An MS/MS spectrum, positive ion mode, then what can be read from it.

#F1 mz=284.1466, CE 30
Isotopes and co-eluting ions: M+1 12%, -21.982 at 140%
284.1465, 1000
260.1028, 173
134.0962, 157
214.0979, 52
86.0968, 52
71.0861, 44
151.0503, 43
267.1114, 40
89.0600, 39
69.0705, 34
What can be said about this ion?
Low-mass fragments fit 134.0962 C9H12N+, 89.0600 C4H9O2+, 86.0968 C5H12N+, 71.0861 C5H11+, 69.0705 C5H9+. tR 7.1 min.

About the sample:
Organism: Mus musculus
MS platform: Thermo Q Exactive Orbitrap
Treatment: sham surgery
Strain: C57BL/6
Material: kidney
Method: positive mode
Time: day 21 after surgery
Title: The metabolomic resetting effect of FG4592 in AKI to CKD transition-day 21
